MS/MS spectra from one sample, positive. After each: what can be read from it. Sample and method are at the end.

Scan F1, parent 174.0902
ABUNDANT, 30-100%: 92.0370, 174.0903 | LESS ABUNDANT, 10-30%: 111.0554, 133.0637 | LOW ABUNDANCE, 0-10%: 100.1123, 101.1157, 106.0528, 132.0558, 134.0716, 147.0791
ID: Neutral losses: HCN to 147.0791. Low-mass fragments fit 134.0716 C7H8N3+, 132.0558 C7H6N3+, 100.1123 C6H14N+. Observed at 672 s.

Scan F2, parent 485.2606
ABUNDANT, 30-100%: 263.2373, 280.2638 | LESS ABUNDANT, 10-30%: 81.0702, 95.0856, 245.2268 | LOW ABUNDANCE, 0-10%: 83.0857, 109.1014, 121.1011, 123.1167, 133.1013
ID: Low-mass fragments fit 133.1013 C10H13+, 123.1167 C9H15+, 121.1011 C9H13+, 109.1014 C8H13+, 95.0856 C7H11+, 83.0857 C6H11+, 81.0702 C6H9+. Formula candidates: C22H37N4O8+ (score 0.28, explains 93%). Observed at 673 s.

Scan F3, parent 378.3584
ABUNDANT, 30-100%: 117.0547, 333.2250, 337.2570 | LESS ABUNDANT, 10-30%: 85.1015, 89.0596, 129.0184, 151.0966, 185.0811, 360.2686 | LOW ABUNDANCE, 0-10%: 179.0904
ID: Ion formula probably C21H48NO4+. A better scan would help confirm this. Observed at 675 s.

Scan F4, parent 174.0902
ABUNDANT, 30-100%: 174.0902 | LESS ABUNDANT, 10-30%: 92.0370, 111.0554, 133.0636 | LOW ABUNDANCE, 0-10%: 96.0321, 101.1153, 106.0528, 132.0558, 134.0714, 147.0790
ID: Neutral losses: HCN to 147.0790. Low-mass fragments fit 134.0714 C7H8N3+, 132.0558 C7H6N3+. Observed at 680 s.

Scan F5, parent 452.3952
ABUNDANT, 30-100%: 89.0598, 133.0860, 239.1492 [C10H23O6+] | LESS ABUNDANT, 10-30%: 177.1123 | LOW ABUNDANCE, 0-10%: 151.0967 [C6H15O4+], 195.1228 [C8H19O5+]
ID: Likely CCCCCCCCCCCCCCOCCOCCOCCOCCOCCO or a close isomer (C24H50O6, [M+NH4]+). Class: Organooxygen compounds. Estimated probability 0.75. Observed at 681 s.
Chance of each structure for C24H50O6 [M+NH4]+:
  75% CCCCCCCCCCCCCCOCCOCCOCCOCCOCCO
  25% not listed

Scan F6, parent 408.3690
ABUNDANT, 30-100%: 89.0599, 133.0861, 195.1229 [C8H19O5+] | LOW ABUNDANCE, 0-10%: 85.1014 [C6H13+], 107.0705 [C4H11O3+], 151.0967 [C6H15O4+], 177.1123, 408.3665 [precursor]
ID: [M+NH4]+ of C22H46O5; a weak lead is 2-[2-[2-(2-tetradecoxyethoxy)ethoxy]ethoxy]ethanol, CCCCCCCCCCCCCCOCCOCCOCCOCCO or something close to it. Class: Organooxygen compounds. Estimated probability 0.64. Observed at 681 s.
Chance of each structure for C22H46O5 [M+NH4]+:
  64% 2-[2-[2-(2-tetradecoxyethoxy)ethoxy]ethoxy]ethanol, CCCCCCCCCCCCCCOCCOCCOCCOCCO
  36% not listed

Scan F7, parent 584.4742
ABUNDANT, 30-100%: 89.0599 [C4H9O2+], 133.0861 [C6H13O3+] | LESS ABUNDANT, 10-30%: 177.1120 [C8H17O4+], 371.2291 [C16H35O9+] | LOW ABUNDANCE, 0-10%: 85.1018 [C6H13+], 87.0443, 117.0913 [C6H13O2+], 285.2787 [C18H37O2+], 567.4484 [C30H63O9+ (loss of NH3)], 584.4786 [precursor]
ID: [M+NH4]+ of C30H62O9; a weak lead is CCCCCCCCCCCCCCOCCOCCOCCOCCOCCOCCOCCOCCO or something close to it. Class: Organooxygen compounds. Estimated probability 0.59. Observed at 685 s.
Chance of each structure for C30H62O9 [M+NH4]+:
  59% CCCCCCCCCCCCCCOCCOCCOCCOCCOCCOCCOCCOCCO
  41% not listed

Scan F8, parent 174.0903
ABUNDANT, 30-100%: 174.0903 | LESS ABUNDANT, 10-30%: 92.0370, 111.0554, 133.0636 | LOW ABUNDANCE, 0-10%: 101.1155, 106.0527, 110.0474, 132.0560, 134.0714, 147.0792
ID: Neutral losses: HCN to 147.0792. Low-mass fragments fit 134.0714 C7H8N3+, 132.0560 C7H6N3+. Observed at 686 s.

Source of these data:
Source given for the study: environmental samples
Instrument: Q Exactive
Study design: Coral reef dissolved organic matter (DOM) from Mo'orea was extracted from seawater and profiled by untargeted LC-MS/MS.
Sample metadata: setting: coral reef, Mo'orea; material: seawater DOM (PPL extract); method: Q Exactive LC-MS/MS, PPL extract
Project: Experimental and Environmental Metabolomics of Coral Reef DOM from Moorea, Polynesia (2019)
